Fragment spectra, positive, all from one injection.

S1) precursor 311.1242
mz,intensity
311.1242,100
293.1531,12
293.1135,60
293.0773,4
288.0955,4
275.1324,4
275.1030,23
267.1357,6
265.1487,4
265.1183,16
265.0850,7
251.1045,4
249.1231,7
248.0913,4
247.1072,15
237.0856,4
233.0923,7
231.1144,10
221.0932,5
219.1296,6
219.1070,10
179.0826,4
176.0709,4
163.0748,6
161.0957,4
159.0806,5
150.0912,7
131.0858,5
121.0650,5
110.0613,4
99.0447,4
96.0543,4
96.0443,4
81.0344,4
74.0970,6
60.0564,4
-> C14H19N2O6+; most likely C14H18N2O6 as [M+H]+. No structure assigned. Likely class: Carboxylic acids and derivatives. Estimated probability 0.88. tR 1.0 min.
Peak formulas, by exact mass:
311.1242 = C14H19N2O6+ (precursor)
293.1135 = C14H17N2O5+
275.1030 = C14H15N2O4+
267.1357 = C13H19N2O4+
265.1183 = C13H17N2O4+
233.0923 = C12H13N2O3+
231.1144 = C13H15N2O2+
221.0932 = C11H13N2O3+
179.0826 = C9H11N2O2+
176.0709 = C10H10NO2+
161.0957 = C11H13O+
159.0806 = C11H11O+
150.0912 = C9H12NO+
131.0858 = C10H11+
121.0650 = C8H9O+
110.0613 = C6H8NO+
99.0447 = C5H7O2+
96.0443 = C5H6NO+
81.0344 = C5H5O+
74.0970 = C4H12N+

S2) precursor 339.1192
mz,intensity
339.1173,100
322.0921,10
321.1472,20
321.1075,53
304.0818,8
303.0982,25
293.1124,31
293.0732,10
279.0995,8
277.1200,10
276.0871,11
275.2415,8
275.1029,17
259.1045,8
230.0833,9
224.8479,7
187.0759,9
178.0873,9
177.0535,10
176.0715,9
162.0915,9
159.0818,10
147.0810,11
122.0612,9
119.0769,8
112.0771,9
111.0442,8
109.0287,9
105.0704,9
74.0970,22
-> Tentative composition C15H19N2O7+. This scan alone may not settle the call. Estimated probability 0.81. tR 1.0 min.
Peak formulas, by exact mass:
339.1173 = C15H19N2O7+ (precursor)
322.0921 = C15H16NO7+
304.0818 = C15H14NO6+
303.0982 = C15H15N2O5+
277.1200 = C14H17N2O4+
276.0871 = C14H14NO5+
275.1029 = C14H15N2O4+
187.0759 = C12H11O2+
178.0873 = C10H12NO2+
176.0715 = C10H10NO2+
162.0915 = C10H12NO+
159.0818 = C11H11O+
147.0810 = C10H11O+
122.0612 = C7H8NO+
111.0442 = C6H7O2+
109.0287 = C6H5O2+
105.0704 = C8H9+
74.0970 = C4H12N+

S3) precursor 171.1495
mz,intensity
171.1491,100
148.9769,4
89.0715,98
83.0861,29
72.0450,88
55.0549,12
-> C9H19N2O+; most likely C9H18N2O as [M+H]+. No structure assigned. Estimated probability 0.89. tR 1.0 min.
Peak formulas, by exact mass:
171.1491 = C9H19N2O+ (precursor)
89.0715 = C3H9N2O+
83.0861 = C6H11+
72.0450 = C3H6NO+
55.0549 = C4H7+
Structure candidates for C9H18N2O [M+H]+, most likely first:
3-Cyclohexyl-1,1-dimethylurea, CN(C)C(=O)NC1CCCCC1 0.14
something else 0.86

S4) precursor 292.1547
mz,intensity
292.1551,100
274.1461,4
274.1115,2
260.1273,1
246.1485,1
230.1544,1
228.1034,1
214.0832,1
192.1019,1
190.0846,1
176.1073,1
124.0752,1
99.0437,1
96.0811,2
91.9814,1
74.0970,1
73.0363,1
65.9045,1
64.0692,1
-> Composition C16H22NO4+; not identified further. tR 1.0 min.

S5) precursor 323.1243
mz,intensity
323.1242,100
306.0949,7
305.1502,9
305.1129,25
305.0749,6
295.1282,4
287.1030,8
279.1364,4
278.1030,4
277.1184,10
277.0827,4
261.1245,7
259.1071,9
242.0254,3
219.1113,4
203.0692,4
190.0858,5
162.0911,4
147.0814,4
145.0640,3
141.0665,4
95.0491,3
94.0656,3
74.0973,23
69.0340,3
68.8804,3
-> Composition C15H19N2O6+; not identified further. tR 1.0 min.

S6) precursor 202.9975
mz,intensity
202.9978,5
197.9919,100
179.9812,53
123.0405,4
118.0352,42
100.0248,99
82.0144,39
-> Likely magnesium adduct ion: MgC4H7N2O4S+. Estimated probability 0.50. tR 1.0 min.

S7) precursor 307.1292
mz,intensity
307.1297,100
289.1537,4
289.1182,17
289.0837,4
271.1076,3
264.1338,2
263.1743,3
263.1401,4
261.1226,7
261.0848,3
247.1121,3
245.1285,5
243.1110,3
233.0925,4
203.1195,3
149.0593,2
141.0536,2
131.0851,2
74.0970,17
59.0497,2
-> Tentative composition C15H19N2O5+. tR 1.0 min.

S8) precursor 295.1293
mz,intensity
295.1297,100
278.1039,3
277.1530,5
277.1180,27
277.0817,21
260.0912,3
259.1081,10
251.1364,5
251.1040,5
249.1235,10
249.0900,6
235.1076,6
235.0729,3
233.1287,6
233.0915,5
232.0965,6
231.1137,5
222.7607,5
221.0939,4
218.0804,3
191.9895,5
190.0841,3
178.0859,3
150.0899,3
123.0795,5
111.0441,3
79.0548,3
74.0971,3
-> Composition C14H19N2O5+; not identified further. tR 1.0 min.

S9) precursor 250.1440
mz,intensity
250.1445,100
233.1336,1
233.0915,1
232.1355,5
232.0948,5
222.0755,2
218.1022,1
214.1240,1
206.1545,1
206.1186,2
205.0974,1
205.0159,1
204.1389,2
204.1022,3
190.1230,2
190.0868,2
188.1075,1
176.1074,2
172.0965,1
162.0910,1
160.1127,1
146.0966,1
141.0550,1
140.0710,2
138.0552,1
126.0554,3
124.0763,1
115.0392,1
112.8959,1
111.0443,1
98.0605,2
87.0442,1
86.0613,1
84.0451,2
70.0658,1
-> Composition C14H20NO3+; not identified further. Estimated probability 0.95. tR 1.0 min.
Peak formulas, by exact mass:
250.1445 = C14H20NO3+ (precursor)
214.1240 = C14H16NO+
206.1545 = C13H20NO+
206.1186 = C12H16NO2+
204.1389 = C13H18NO+
204.1022 = C12H14NO2+
190.1230 = C12H16NO+
190.0868 = C11H12NO2+
188.1075 = C12H14NO+
176.1074 = C11H14NO+
172.0965 = C8H14NO3+
162.0910 = C10H12NO+
160.1127 = C11H14N+
146.0966 = C10H12N+
141.0550 = C7H9O3+
140.0710 = C7H10NO2+
138.0552 = C7H8NO2+
126.0554 = C6H8NO2+
124.0763 = C7H10NO+
115.0392 = C5H7O3+
111.0443 = C6H7O2+
98.0605 = C5H8NO+
87.0442 = C4H7O2+
86.0613 = C4H8NO+
84.0451 = C4H6NO+
70.0658 = C4H8N+

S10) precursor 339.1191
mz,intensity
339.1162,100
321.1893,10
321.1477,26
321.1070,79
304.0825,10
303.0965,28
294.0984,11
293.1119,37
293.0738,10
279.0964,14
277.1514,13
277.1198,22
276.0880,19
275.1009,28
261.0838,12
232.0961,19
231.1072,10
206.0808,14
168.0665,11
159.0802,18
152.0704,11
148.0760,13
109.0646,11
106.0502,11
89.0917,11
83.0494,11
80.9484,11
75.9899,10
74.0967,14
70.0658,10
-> Precursor loses H2O + NH3 to 304.0825, CH3NO to 294.0984. Low-mass fragments fit 168.0665 C8H10NO3+, 106.0502 C3H8NO3+, 83.0494 C5H7O+, 74.0967 C4H12N+, 70.0658 C4H8N+. tR 1.1 min.

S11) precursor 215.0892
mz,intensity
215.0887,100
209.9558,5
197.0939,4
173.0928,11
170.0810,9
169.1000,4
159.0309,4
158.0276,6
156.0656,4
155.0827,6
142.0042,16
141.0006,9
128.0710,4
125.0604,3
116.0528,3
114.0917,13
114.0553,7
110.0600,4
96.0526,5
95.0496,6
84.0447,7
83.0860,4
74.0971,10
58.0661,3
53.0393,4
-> Tentative composition C8H16NaO5+. The call may need more than this one scan. tR 1.1 min.

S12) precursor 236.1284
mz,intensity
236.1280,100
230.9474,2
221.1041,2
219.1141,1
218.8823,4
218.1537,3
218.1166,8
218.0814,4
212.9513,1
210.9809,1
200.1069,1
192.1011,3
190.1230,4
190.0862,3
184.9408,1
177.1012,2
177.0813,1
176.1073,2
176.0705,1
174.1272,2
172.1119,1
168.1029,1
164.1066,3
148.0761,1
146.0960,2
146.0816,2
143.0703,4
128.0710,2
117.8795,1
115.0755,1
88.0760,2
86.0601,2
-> Tentative composition C13H18NO3+. tR 1.1 min.

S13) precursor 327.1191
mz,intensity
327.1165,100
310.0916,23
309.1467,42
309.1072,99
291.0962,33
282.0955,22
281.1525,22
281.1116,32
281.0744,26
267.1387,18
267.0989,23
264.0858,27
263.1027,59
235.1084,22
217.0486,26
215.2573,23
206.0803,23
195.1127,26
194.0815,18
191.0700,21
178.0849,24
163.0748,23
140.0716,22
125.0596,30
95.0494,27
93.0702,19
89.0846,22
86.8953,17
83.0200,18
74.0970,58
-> Composition C14H19N2O7+; not identified further. This scan alone may not settle the call. tR 1.1 min.

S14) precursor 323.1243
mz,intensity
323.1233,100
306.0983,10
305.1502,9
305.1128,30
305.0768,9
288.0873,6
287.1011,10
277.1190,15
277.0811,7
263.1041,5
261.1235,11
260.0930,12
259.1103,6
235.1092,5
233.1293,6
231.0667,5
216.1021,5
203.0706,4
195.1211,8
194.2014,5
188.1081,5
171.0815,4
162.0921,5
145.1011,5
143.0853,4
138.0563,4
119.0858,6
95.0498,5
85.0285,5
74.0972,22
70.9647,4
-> Composition C15H19N2O6+; not identified further. Estimated probability 0.96. tR 1.1 min.
Peak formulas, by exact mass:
323.1233 = C15H19N2O6+ (precursor)
306.0983 = C15H16NO6+
288.0873 = C15H14NO5+
277.1190 = C14H17N2O4+
263.1041 = C13H15N2O4+
261.1235 = C14H17N2O3+
260.0930 = C14H14NO4+
235.1092 = C12H15N2O3+
233.1293 = C13H17N2O2+
231.0667 = C13H11O4+
216.1021 = C13H14NO2+
203.0706 = C12H11O3+
188.1081 = C12H14NO+
171.0815 = C12H11O+
162.0921 = C10H12NO+
145.1011 = C11H13+
143.0853 = C11H11+
138.0563 = C7H8NO2+
119.0858 = C9H11+
95.0498 = C6H7O+
85.0285 = C4H5O2+
74.0972 = C4H12N+

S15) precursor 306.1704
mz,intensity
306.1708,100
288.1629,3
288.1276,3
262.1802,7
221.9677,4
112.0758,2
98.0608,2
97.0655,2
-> Tentative composition C17H24NO4+. Estimated probability 0.73. tR 1.1 min.
Peak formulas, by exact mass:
306.1708 = C17H24NO4+ (precursor)
262.1802 = C16H24NO2+
112.0758 = C6H10NO+
98.0608 = C5H8NO+
97.0655 = C6H9O+
Structure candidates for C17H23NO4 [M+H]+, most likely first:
benzyl 4-(2-ethoxy-2-oxoethyl)piperidine-1-carboxylate, CCOC(=O)CC1CCN(C(=O)OCc2ccccc2)CC1 0.14
something else 0.86

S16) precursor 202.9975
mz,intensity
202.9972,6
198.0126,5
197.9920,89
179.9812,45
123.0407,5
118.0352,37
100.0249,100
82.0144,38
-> Likely magnesium adduct ion: MgC4H7N2O4S+. Estimated probability 0.50. tR 1.1 min.

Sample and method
Source given for the study: environmental samples
Mass spectrometer: Q Exactive HF
Preparation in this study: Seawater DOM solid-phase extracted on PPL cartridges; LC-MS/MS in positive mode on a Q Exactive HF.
Sample metadata: extract: PPL solid-phase extraction; setting: incubation experiment E1; material: seawater dissolved organic matter; method: LC-MS/MS positive mode, Q Exactive HF
Title: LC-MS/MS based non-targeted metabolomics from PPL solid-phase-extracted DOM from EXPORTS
